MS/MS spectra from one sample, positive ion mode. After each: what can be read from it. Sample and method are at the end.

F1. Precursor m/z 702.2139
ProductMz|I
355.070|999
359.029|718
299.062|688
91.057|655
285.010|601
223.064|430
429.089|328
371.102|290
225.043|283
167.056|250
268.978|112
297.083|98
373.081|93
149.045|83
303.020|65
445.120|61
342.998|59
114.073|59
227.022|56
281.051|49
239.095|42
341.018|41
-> Reads as siloxane background ion. Confidence 0.95. RT = 720 s

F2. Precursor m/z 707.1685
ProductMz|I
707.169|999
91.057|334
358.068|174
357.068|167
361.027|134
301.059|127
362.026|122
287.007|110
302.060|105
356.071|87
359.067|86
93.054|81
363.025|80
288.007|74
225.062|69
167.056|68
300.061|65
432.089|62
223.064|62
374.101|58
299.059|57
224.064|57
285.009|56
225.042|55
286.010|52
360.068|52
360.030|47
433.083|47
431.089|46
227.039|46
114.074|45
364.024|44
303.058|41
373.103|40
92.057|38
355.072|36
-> Small ions: 93.054 C3H9O3+. Formula candidates: C30H35N4O12S2+, score 0.13. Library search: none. RT = 720 s

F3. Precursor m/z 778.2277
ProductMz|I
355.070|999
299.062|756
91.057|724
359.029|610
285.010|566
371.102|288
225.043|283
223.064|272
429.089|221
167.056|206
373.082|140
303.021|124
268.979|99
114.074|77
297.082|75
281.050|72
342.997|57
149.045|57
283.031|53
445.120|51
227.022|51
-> Reads as siloxane background ion. Confidence 0.95. RT = 721 s

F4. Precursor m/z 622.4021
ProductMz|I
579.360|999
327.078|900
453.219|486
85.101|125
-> Small ions: 85.101 C6H13+. Formula candidates: C38H57NO4P+, score 0.20. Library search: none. RT = 723 s

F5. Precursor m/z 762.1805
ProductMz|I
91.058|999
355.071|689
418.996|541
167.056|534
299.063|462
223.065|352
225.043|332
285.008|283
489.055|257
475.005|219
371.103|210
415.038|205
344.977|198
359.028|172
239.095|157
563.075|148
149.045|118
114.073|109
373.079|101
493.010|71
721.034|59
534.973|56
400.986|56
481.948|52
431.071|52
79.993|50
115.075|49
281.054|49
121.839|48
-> Reads as siloxane background ion. Confidence 0.95. RT = 725 s

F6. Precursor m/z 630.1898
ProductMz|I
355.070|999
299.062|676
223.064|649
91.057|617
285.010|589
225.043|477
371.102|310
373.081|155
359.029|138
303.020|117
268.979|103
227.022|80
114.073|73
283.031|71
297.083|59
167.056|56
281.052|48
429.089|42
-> Reads as siloxane background ion. Confidence 0.95. RT = 726 s

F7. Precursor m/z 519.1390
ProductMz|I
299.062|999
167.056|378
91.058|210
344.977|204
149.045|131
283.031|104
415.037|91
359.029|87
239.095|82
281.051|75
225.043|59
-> Reads as siloxane background ion. Confidence 0.95. RT = 726 s

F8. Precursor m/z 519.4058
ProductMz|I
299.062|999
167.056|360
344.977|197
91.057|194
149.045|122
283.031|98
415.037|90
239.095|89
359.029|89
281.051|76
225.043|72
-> Reads as siloxane background ion. Confidence 0.95. RT = 729 s

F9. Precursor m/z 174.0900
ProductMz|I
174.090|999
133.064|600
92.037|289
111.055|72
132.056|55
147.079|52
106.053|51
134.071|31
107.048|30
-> Small ions: 134.071 C7H8N3+, 132.056 C7H6N3+. No confident formula. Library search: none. RT = 729 s

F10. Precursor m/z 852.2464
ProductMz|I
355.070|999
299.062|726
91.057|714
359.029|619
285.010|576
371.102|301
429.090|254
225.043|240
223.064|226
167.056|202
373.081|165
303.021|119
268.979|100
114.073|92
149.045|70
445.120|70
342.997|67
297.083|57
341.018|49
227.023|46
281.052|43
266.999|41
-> Reads as siloxane background ion. Confidence 0.95. RT = 731 s

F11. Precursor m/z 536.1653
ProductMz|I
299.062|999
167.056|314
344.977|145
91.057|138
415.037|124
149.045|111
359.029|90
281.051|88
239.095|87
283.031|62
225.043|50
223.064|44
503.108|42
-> Reads as siloxane background ion. Confidence 0.95. RT = 732 s

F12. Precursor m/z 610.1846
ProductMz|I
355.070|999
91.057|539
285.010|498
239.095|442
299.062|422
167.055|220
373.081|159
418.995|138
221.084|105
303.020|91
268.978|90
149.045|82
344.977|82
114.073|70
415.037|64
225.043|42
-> Reads as siloxane background ion. Confidence 0.95. RT = 733 s

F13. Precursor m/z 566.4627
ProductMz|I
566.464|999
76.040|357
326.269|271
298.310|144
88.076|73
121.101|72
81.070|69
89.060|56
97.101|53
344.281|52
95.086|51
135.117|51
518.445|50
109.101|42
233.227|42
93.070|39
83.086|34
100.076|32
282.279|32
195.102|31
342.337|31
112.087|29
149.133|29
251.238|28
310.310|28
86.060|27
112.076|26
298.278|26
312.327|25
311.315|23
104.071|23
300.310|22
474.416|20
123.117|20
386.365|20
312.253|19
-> Ion formula probably C30H64NO8+. Confidence 0.56. RT = 737 s.
Peak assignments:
- 76.040: C2H6NO2+
- 81.070: C6H9+
- 83.086: C6H11+
- 86.060: C4H8NO+
- 88.076: C4H10NO+
- 93.070: C7H9+
- 95.086: C7H11+
- 97.101: C7H13+
- 100.076: C5H10NO+
- 104.071: C4H10NO2+
- 109.101: C8H13+
- 112.076: C6H10NO+
- 121.101: C9H13+
- 123.117: C9H15+
- 135.117: C10H15+
- 149.133: C11H17+
- 195.102: C11H15O3+
- 233.227: C17H29+
- 282.279: C18H36NO+
- 298.310: C19H40NO+
- 310.310: C20H40NO+
- 312.327: C20H42NO+
- 342.337: C21H44NO2+
- 474.416: C27H56NO5+ loss of C3H8O3
- 566.464: C30H64NO8+ (precursor)

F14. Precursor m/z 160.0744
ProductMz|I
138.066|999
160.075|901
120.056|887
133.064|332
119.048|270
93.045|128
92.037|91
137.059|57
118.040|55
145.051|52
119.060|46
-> Mass differences fit HCN to 133.064. Small ions: 145.051 C7H5N4+, 120.056 C6H6N3+, 118.040 C6H4N3+, 93.045 C5H5N2+. No confident formula. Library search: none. RT = 740 s

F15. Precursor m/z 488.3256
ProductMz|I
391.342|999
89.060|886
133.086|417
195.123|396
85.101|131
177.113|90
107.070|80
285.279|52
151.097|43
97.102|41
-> [M+NH4]+ of C22H46O8S; probably CCCCCCCCCCCCCCOCCOCCOCCOCCOS(=O)(=O)O or a near isomer. Class: Organic sulfuric acids and derivatives. Confidence 0.74. RT = 742 s.
Peak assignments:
- 85.101: C6H13+
- 89.060: C4H9O2+
- 97.102: C7H13+
- 107.070: C4H11O3+
- 133.086: C6H13O3+
- 151.097: C6H15O4+
- 177.113: C8H17O4+
- 195.123: C8H19O5+
- 285.279: C18H37O2+
- 391.342: C22H47O5+ loss of H3NO3S
Structure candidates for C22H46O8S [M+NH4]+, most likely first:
- CCCCCCCCCCCCCCOCCOCCOCCOCCOS(=O)(=O)O, p=0.74
- other, p=0.26

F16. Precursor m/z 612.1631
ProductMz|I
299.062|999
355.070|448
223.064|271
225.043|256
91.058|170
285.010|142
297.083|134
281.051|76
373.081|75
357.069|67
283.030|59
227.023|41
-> Reads as siloxane background ion. Confidence 0.95. RT = 744 s

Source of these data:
Source given for the study: environmental samples
MS platform: Q Exactive
Material: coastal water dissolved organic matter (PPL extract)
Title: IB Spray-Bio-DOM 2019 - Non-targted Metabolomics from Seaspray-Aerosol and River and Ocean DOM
